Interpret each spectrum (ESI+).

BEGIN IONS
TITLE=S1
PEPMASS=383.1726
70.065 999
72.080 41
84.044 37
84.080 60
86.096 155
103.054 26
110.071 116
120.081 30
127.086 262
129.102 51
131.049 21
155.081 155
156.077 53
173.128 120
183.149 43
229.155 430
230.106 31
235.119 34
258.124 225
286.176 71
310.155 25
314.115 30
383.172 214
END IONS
Low-mass fragments fit 173.128 C8H17N2O2+, 156.077 C6H10N3O2+, 155.081 C7H11N2O2+, 129.102 C6H13N2O+, 110.071 C5H8N3+, 86.096 C5H12N+, 84.080 C5H10N+, 70.065 C4H8N+. Possible markers: 86.096 (leucine or isoleucine immonium), 70.065 (proline immonium). Formula candidates: C20H23N4O4+ 0.17. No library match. RT 177 s.

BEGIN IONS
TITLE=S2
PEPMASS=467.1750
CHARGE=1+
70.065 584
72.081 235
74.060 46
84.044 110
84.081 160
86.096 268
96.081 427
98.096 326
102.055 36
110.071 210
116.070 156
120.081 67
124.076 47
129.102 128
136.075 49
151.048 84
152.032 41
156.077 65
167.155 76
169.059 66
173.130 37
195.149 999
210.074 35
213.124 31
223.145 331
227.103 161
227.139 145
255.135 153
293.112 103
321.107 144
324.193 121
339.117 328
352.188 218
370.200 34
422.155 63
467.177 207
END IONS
Low-mass fragments fit 167.155 C10H19N2+, 156.077 C6H10N3O2+, 129.102 C6H13N2O+, 120.081 C8H10N+, 116.070 C5H10NO2+, 110.071 C5H8N3+, 98.096 C6H12N+, 96.081 C6H10N+, 86.096 C5H12N+, 84.081 C5H10N+, 84.044 C4H6NO+, 72.081 C4H10N+, 70.065 C4H8N+. Possible markers: 110.071 (histidine immonium), 86.096 (leucine or isoleucine immonium), 84.081 (lysine or pipecolate immonium). No formula scored well. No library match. RT 178 s.

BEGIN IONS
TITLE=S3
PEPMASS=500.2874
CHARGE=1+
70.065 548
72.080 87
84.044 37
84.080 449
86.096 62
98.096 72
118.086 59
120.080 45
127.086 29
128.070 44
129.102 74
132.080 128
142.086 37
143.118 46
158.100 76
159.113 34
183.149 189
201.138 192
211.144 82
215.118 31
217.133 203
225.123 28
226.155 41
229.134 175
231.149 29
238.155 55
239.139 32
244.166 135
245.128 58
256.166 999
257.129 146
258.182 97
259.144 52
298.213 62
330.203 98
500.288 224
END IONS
Best ion formula, uncertain: C26H38N5O5+. (p = 0.63). RT 178 s.
Peaks:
  m/z 70.065 C4H8N+
  m/z 72.080 C4H10N+
  m/z 84.080 C5H10N+
  m/z 86.096 C5H12N+
  m/z 98.096 C6H12N+
  m/z 118.086 C5H12NO2+
  m/z 120.080 C8H10N+
  m/z 128.070 C6H10NO2+
  m/z 129.102 C6H13N2O+
  m/z 132.080 C9H10N+
  m/z 143.118 C7H15N2O+
  m/z 183.149 C10H19N2O+
  m/z 201.138 C13H17N2+
  m/z 211.144 C11H19N2O2+
  m/z 217.133 C13H17N2O+
  m/z 226.155 C11H20N3O2+
  m/z 229.134 C14H17N2O+
  m/z 238.155 C12H20N3O2+
  m/z 244.166 C11H22N3O3+
  m/z 245.128 C14H17N2O2+
  m/z 256.166 C12H22N3O3+
  m/z 257.129 C15H17N2O2+
  m/z 258.182 C12H24N3O3+
  m/z 259.144 C15H19N2O2+
  m/z 298.213 C15H28N3O3+
  m/z 330.203 C15H28N3O5+
  m/z 500.288 C26H38N5O5+ (precursor)

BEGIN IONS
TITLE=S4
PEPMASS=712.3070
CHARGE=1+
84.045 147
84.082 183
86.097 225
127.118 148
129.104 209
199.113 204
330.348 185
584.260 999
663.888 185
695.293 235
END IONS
C32H47KN7O9+; most likely C32H47N7O9 as [M+K]+. No structure assigned. Another ion of the same compound would help confirm this. (p = 0.85). RT 180 s.
Peaks:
  m/z 84.045 C4H6NO+
  m/z 84.082 C5H10N+
  m/z 86.097 C5H12N+
  m/z 199.113 C14H15O+

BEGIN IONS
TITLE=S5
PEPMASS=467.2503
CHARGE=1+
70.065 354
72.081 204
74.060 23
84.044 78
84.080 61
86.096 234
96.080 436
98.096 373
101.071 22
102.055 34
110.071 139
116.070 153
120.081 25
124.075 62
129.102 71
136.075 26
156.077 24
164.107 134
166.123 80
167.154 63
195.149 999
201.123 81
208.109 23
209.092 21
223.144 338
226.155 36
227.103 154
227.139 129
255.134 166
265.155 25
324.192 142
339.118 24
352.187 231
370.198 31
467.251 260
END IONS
Best ion formula, uncertain: C22H35N4O7+. (p = 0.57). RT 181 s.
Peaks:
  m/z 70.065 C4H8N+
  m/z 72.081 C4H10N+
  m/z 84.044 C4H6NO+
  m/z 84.080 C5H10N+
  m/z 86.096 C5H12N+
  m/z 96.080 C6H10N+
  m/z 98.096 C6H12N+
  m/z 110.071 C5H8N3+
  m/z 116.070 C5H10NO2+
  m/z 124.075 C7H10NO+
  m/z 129.102 C6H13N2O+
  m/z 164.107 C10H14NO+
  m/z 166.123 C10H16NO+
  m/z 167.154 C10H19N2+
  m/z 195.149 C11H19N2O+
  m/z 201.123 C9H17N2O3+
  m/z 223.144 C12H19N2O2+
  m/z 227.103 C10H15N2O4+
  m/z 227.139 C11H19N2O3+
  m/z 255.134 C12H19N2O4+
  m/z 324.192 C16H26N3O4+
  m/z 352.187 C17H26N3O5+
  m/z 467.251 C22H35N4O7+ (precursor)

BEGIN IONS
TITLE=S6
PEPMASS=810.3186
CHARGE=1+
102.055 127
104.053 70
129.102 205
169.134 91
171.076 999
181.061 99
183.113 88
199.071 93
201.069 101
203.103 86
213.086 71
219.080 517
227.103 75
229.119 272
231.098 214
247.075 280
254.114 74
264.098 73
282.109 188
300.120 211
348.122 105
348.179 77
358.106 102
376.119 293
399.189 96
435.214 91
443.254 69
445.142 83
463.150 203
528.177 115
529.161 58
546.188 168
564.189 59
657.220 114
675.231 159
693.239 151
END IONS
Best ion formula, uncertain: C31H52N7O16S+. (p = 0.66). RT 182 s.
Peaks:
  m/z 102.055 C4H8NO2+
  m/z 104.053 C4H10NS+
  m/z 129.102 C6H13N2O+
  m/z 169.134 C9H17N2O+
  m/z 171.076 C7H11N2O3+
  m/z 181.061 C8H9N2O3+
  m/z 183.113 C9H15N2O2+
  m/z 199.071 C8H11N2O4+
  m/z 213.086 C9H13N2O4+
  m/z 264.098 C12H14N3O4+
  m/z 564.189 C19H30N7O13+
Chance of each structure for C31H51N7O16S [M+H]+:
  CSCCC(NC(=O)C(N)CC(=O)O)C(=O)NC(CCC(=O)O)C(=O)NC(CO)C(=O)NC(C(=O)NC(CCC(=O)O)C(=O)NC(C(=O)O)C(C)C)C(C)O (in silico) 0.12
  something else 0.88

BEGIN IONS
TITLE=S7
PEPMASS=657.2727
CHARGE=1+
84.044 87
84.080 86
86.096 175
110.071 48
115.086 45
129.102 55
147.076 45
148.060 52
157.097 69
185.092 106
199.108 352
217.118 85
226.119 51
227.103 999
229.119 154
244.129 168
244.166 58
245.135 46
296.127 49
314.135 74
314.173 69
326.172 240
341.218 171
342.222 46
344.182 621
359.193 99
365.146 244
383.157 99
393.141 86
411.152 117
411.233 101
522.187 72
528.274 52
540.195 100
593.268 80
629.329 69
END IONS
Best ion formula, uncertain: C27H41N6O13+. The call may need more than this one scan. (p = 0.56). RT 182 s.
Peaks:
  m/z 84.044 C4H6NO+
  m/z 84.080 C5H10N+
  m/z 86.096 C5H12N+
  m/z 110.071 C5H8N3+
  m/z 115.086 C5H11N2O+
  m/z 129.102 C6H13N2O+
  m/z 147.076 C5H11N2O3+
  m/z 148.060 C5H10NO4+
  m/z 157.097 C7H13N2O2+
  m/z 185.092 C8H13N2O3+
  m/z 199.108 C9H15N2O3+
  m/z 217.118 C9H17N2O4+
  m/z 226.119 C10H16N3O3+
  m/z 227.103 C10H15N2O4+
  m/z 244.129 C10H18N3O4+
  m/z 314.135 C13H20N3O6+
  m/z 326.172 C15H24N3O5+
  m/z 344.182 C15H26N3O6+
  m/z 365.146 C16H21N4O6+
  m/z 383.157 C16H23N4O7+
  m/z 393.141 C17H21N4O7+
  m/z 411.152 C17H23N4O8+
  m/z 411.233 C17H35N2O9+

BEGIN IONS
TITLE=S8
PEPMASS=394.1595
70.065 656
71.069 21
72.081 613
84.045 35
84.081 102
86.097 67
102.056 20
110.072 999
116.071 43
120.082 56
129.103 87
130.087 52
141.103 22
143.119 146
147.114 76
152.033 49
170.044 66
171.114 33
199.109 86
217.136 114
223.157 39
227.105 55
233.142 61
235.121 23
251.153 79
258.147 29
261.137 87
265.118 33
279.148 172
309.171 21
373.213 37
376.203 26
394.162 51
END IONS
C16H25N3NaO7+; most likely C16H25N3O7 as [M+Na]+. No structure assigned. Another ion of the same compound would help confirm this. (p = 0.87). RT 184 s.
Peaks:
  m/z 70.065 C4H8N+
  m/z 72.081 C4H10N+
  m/z 84.081 C5H10N+
  m/z 86.097 C5H12N+
  m/z 110.072 C5H8N3+
  m/z 116.071 C5H10NO2+
  m/z 120.082 C8H10N+
  m/z 129.103 C6H13N2O+
  m/z 130.087 C6H12NO2+
  m/z 170.044 C7H8NO4+
  m/z 199.109 C12H16NaO+
  m/z 251.153 C15H20N2Na+
  m/z 394.162 C16H25N3NaO7+ (precursor)

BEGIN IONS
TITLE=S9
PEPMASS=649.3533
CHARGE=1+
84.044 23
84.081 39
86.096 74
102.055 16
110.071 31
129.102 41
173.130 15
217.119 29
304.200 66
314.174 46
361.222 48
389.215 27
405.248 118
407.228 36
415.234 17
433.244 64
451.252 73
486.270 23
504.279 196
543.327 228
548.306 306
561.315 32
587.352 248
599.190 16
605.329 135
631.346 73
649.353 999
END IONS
Tentatively CCC(C)C(NC(=O)C1CCCN1C(=O)C(N)C(C)C)C(=O)NC(C(=O)N1CCCC1C(=O)NC(C(=O)O)C(C)O)C(C)O or a related isomer (C29H50N6O9, [M+Na]+). Likely class: Polypeptides. (p = 0.52). RT 185 s.
Peaks:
  m/z 84.044 C4H6NO+
  m/z 84.081 C5H10N+
  m/z 86.096 C5H12N+
  m/z 102.055 C4H8NO2+
  m/z 110.071 C5H8N3+
  m/z 129.102 C6H13N2O+
  m/z 304.200 C15H27N3NaO2+
  m/z 504.279 C23H39N5NaO6+
  m/z 587.352 C28H48N6NaO6+ (CH2O3 lost)
  m/z 649.353 C29H50N6NaO9+ (precursor)
Chance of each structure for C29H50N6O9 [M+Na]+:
  CCC(C)C(NC(=O)C1CCCN1C(=O)C(N)C(C)C)C(=O)NC(C(=O)N1CCCC1C(=O)NC(C(=O)O)C(C)O)C(C)O 0.18
  something else 0.82

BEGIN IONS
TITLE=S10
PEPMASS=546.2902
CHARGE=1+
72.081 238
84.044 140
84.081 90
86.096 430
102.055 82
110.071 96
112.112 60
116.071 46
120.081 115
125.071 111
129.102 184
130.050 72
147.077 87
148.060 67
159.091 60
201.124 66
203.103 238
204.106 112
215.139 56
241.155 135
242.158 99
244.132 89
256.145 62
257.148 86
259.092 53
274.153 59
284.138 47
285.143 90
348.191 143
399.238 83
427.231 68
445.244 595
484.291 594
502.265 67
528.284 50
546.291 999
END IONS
Low-mass fragments fit 159.091 C10H11N2+, 147.077 C5H11N2O3+, 130.050 C5H8NO3+, 129.102 C6H13N2O+, 125.071 C6H9N2O+, 120.081 C8H10N+, 116.071 C5H10NO2+, 112.112 C7H14N+, 110.071 C5H8N3+, 102.055 C4H8NO2+, 86.096 C5H12N+, 84.081 C5H10N+, 84.044 C4H6NO+, 72.081 C4H10N+. Possible markers: 120.081 (phenylalanine immonium), 110.071 (histidine immonium), 86.096 (leucine or isoleucine immonium). No formula scored well. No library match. RT 186 s.

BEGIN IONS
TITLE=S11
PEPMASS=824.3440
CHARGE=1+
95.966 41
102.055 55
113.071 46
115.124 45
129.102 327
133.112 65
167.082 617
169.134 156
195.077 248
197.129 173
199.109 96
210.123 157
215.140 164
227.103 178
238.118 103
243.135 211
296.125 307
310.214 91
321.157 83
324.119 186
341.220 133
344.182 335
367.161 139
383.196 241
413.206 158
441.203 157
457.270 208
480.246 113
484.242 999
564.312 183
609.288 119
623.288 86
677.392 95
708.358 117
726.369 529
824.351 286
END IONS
Low-mass fragments fit 169.134 C9H17N2O+, 167.082 C8H11N2O2+, 129.102 C6H13N2O+, 102.055 C4H8NO2+. No formula scored well. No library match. RT 188 s.

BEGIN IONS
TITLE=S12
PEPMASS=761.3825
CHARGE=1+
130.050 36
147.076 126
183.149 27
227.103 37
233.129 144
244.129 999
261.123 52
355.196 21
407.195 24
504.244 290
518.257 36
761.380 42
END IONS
Best ion formula, uncertain: C35H53N8O11+. Another ion of the same compound would help confirm this. (p = 0.50). RT 189 s.
Peaks:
  m/z 147.076 C5H11N2O3+
  m/z 233.129 C13H17N2O2+
  m/z 244.129 C10H18N3O4+
  m/z 261.123 C14H17N2O3+
  m/z 761.380 C35H53N8O11+ (precursor)

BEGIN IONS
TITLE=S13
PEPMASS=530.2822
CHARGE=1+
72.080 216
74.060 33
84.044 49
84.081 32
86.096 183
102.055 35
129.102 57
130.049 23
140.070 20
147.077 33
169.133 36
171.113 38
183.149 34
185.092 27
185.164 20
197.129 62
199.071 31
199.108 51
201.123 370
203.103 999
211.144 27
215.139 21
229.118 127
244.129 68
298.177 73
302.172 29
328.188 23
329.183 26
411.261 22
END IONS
Best ion formula, uncertain: C23H40N5O9+. (p = 0.58). RT 190 s.
Peaks:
  m/z 72.080 C4H10N+
  m/z 84.044 C4H6NO+
  m/z 86.096 C5H12N+
  m/z 129.102 C6H13N2O+
  m/z 197.129 C10H17N2O2+
  m/z 199.108 C9H15N2O3+
  m/z 201.123 C9H17N2O3+
  m/z 203.103 C8H15N2O4+
  m/z 229.118 C10H17N2O4+
  m/z 244.129 C10H18N3O4+
Chance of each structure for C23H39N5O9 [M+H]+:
  CCC(C)C(NC(=O)C(CO)NC=O)C(=O)NC(C(=O)N1CCCC1C(=O)NC(CO)C(=O)O)C(C)C (in silico) 0.05
  CC(C)CC(N)C(=O)NC(CC(=O)O)C(=O)NC(C(=O)N1CCCC1C(=O)NC(CO)C(=O)O)C(C)C 0.05
  something else 0.90

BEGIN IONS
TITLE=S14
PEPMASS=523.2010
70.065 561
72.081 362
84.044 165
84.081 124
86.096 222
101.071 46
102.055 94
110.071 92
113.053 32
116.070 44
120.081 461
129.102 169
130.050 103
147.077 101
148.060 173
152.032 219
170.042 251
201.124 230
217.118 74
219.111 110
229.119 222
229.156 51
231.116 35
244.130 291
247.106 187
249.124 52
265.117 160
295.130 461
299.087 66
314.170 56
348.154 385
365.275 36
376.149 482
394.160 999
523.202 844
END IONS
Low-mass fragments fit 147.077 C5H11N2O3+, 130.050 C5H8NO3+, 129.102 C6H13N2O+, 120.081 C8H10N+, 110.071 C5H8N3+, 102.055 C4H8NO2+, 86.096 C5H12N+, 84.081 C5H10N+, 84.044 C4H6NO+, 72.081 C4H10N+, 70.065 C4H8N+. Possible markers: 120.081 (phenylalanine immonium), 86.096 (leucine or isoleucine immonium), 84.044 (glutamate or glutamine fragment). No formula scored well. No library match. RT 190 s.

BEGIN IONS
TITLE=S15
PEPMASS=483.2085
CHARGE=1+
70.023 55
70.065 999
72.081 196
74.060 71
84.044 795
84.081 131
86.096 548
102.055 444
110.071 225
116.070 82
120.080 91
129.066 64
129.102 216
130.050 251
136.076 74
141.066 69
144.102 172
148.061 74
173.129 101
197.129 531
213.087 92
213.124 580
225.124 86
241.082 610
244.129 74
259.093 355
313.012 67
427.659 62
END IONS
Low-mass fragments fit 173.129 C8H17N2O2+, 144.102 C7H14NO2+, 141.066 C6H9N2O2+, 130.050 C5H8NO3+, 129.066 C5H9N2O2+, 120.080 C8H10N+, 116.070 C5H10NO2+, 110.071 C5H8N3+, 102.055 C4H8NO2+, 86.096 C5H12N+, 84.081 C5H10N+, 84.044 C4H6NO+, 74.060 C3H8NO+, 72.081 C4H10N+, 70.065 C4H8N+. Possible markers: 110.071 (histidine immonium), 86.096 (leucine or isoleucine immonium), 84.044 (glutamate or glutamine fragment). Formula candidates: C21H31N4O9+ 0.08. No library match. RT 191 s.

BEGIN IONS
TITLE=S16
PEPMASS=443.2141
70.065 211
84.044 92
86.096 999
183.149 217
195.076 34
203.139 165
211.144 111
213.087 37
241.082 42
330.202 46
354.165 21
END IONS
Best ion formula, uncertain: C19H31N4O8+. (p = 0.83). RT 192 s.
Peaks:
  m/z 70.065 C4H8N+
  m/z 84.044 C4H6NO+
  m/z 86.096 C5H12N+
  m/z 183.149 C10H19N2O+
  m/z 203.139 C9H19N2O3+
  m/z 211.144 C11H19N2O2+
  m/z 241.082 C10H13N2O5+
  m/z 330.202 C15H28N3O5+

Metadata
Source: Escherichia coli
Instrument: Orbitrap ID-X
Medium: LB
Extract: methanol pellet extraction
Method: Orbitrap ID-X LC-MS/MS
Data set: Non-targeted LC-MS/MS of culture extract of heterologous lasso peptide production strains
